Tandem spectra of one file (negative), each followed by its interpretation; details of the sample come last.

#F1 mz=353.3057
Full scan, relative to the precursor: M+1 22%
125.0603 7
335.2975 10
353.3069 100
Ion formula C22H41O3-; adduct and structure open. This scan alone may not settle the call. It comes off at 514 s.

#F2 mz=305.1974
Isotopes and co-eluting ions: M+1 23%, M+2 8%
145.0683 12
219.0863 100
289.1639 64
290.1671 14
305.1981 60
Tentative composition C15H29O6-. This scan alone may not settle the call. It comes off at 525 s.

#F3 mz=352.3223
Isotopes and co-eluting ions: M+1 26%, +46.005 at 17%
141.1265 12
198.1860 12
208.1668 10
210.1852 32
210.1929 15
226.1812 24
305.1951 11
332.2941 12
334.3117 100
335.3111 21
Likely formula C22H43NO2 ([M-H]-, ion C22H42NO2-). It comes off at 526 s.
Assigned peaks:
m/z 334.3117 C22H40NO- (loss of H2O)
m/z 226.1812 C13H24NO2-
m/z 198.1860 C12H24NO-

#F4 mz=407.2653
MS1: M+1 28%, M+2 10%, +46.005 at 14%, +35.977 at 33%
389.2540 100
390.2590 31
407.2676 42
Tentative composition C20H39O8-. This scan alone may not settle the call. It comes off at 528 s.
Assigned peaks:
m/z 407.2676 C20H39O8- precursor
m/z 389.2540 C20H37O7- (loss of H2O)

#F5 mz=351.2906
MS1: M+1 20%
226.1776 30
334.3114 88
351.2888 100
Tentative composition C22H39O3-. This scan alone may not settle the call. Some main peaks are unassigned, so the spectrum may be mixed. It comes off at 529 s.

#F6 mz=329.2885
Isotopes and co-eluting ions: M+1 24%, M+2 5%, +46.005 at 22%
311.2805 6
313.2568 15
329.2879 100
Tentative composition C20H41OS-. This scan alone may not settle the call. It comes off at 537 s.
Assigned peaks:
m/z 329.2879 C20H41OS- precursor
m/z 313.2568 C19H37OS- (loss of CH4)

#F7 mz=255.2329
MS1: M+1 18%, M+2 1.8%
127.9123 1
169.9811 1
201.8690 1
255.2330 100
Tentative composition C16H31O2-. It comes off at 538 s.

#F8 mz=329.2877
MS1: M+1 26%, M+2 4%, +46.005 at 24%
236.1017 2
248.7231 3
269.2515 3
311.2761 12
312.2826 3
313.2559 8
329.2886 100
Tentative composition C20H41OS-. This scan alone may not settle the call. It comes off at 541 s.

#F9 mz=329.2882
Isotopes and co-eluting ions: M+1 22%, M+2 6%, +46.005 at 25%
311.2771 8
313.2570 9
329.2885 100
Tentative composition C20H41OS-. This scan alone may not settle the call. It comes off at 544 s.
Assigned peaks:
m/z 329.2885 C20H41OS- precursor
m/z 313.2570 C19H37OS- (loss of CH4)
m/z 311.2771 C20H39S- (loss of H2O)

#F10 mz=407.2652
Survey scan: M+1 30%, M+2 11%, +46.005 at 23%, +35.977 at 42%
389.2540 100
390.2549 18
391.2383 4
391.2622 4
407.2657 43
Ion formula C20H39O8-; adduct and structure open. This scan alone may not settle the call. It comes off at 545 s.
Assigned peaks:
m/z 407.2657 C20H39O8- precursor
m/z 389.2540 C20H37O7- (loss of H2O)

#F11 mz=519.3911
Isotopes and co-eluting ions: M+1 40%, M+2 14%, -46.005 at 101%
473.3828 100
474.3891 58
Tentative composition C28H55O8-. It comes off at 545 s.

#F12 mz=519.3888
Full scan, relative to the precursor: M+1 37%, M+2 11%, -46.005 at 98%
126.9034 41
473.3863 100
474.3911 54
Tentative composition C28H55O8-. It comes off at 547 s.
Assigned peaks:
m/z 473.3863 C27H53O6- (loss of CH2O2)

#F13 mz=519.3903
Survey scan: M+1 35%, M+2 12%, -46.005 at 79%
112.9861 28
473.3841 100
Tentative composition C28H55O8-. It comes off at 548 s.
Assigned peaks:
m/z 473.3841 C27H53O6- (loss of CH2O2)

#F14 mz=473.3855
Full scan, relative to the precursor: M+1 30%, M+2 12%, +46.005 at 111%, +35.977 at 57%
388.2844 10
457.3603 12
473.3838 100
Tentative composition C27H53O6-. This ion alone may not settle the call. It comes off at 554 s.

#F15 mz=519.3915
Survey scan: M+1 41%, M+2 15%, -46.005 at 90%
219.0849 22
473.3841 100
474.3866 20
Ion formula C28H55O8-; adduct and structure open. This scan alone may not settle the call. It comes off at 554 s.
Assigned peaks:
m/z 473.3841 C27H53O6- (loss of CH2O2)

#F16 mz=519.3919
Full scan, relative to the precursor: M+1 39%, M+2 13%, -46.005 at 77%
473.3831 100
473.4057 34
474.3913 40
Tentative composition C28H55O8-. It comes off at 556 s.
Assigned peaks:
m/z 473.3831 C27H53O6- (loss of CH2O2)

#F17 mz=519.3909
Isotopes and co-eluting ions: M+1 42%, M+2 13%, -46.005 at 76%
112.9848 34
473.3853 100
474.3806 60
Ion formula C28H55O8-; adduct and structure open. This scan alone may not settle the call. It comes off at 559 s.
Assigned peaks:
m/z 473.3853 C27H53O6- (loss of CH2O2)

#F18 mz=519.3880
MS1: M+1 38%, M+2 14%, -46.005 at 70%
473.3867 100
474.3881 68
Tentative composition C28H55O8-. It comes off at 560 s.
Assigned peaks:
m/z 473.3867 C27H53O6- (loss of CH2O2)

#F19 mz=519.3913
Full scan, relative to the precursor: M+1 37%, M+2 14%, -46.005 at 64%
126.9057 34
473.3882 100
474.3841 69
Tentative composition C28H55O8-. This scan alone may not settle the call. Some main peaks are unassigned, so the spectrum may be mixed. It comes off at 561 s.

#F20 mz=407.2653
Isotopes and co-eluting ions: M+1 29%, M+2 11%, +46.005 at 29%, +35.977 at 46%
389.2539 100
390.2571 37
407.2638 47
Tentative composition C20H39O8-. This scan alone may not settle the call. It comes off at 564 s.
Assigned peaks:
m/z 407.2638 C20H39O8- precursor
m/z 389.2539 C20H37O7- (loss of H2O)

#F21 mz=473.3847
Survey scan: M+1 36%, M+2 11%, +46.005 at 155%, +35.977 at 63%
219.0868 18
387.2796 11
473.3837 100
Tentative composition C27H53O6-. This ion alone may not settle the call. It comes off at 566 s.
Assigned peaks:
m/z 473.3837 C27H53O6- precursor
m/z 219.0868 C9H15O6-

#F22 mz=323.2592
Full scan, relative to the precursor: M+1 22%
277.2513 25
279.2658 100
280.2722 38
Ion formula C20H35O3-; adduct and structure open. This scan alone may not settle the call. It comes off at 572 s.

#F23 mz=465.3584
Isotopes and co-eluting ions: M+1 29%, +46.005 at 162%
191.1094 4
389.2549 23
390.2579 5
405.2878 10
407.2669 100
Ion formula C28H49O5-; adduct and structure open. This ion alone may not settle the call. Some main peaks are unassigned, so the spectrum may be mixed. It comes off at 572 s.

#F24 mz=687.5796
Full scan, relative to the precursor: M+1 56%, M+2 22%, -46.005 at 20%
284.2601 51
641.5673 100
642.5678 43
Likely inorganic or metal-containing ion. It comes off at 572 s.

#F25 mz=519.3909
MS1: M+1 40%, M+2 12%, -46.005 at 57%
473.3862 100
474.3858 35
Tentative composition C28H55O8-. It comes off at 572 s.
Assigned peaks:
m/z 473.3862 C27H53O6- (loss of CH2O2)

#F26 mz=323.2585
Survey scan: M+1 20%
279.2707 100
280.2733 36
Ion formula C20H35O3-; adduct and structure open. This scan alone may not settle the call. It comes off at 574 s.

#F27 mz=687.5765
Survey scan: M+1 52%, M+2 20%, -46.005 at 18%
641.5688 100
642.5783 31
Likely inorganic or metal-containing ion. It comes off at 574 s.

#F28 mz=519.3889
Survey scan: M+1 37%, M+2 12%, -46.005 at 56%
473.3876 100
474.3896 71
Ion formula C28H55O8-; adduct and structure open. This scan alone may not settle the call. It comes off at 574 s.

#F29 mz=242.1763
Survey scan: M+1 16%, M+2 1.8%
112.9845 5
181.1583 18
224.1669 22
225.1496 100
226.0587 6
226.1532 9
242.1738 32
Ion formula C13H24NO3-; adduct and structure open. This scan alone may not settle the call. It comes off at 575 s.
Assigned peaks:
m/z 242.1738 C13H24NO3- precursor
m/z 225.1496 C13H21O3- (loss of NH3)
Possible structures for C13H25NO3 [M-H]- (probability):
10% Val-C8:0, CCCCCCCC(=O)NC(C(=O)O)C(C)C
4% 2-amino-8-oxotridecanoic acid, CCCCCC(=O)CCCCCC(N)C(=O)O
3% 2-amino-4-oxotridecanoic acid, CCCCCCCCCC(=O)CC(N)C(=O)O
83% not listed

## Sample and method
Sample origin: Asparagopsis taxiformis
Mass spectrometer: Bruker timsTOF
Preparation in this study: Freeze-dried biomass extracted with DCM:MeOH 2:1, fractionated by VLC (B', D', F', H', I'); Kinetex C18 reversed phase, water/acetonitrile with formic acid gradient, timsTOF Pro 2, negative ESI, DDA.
Sample: time: Fall; material: gametophyte thalli; sampling year: 2021; fractiontype: B'; temp: 27
Dataset: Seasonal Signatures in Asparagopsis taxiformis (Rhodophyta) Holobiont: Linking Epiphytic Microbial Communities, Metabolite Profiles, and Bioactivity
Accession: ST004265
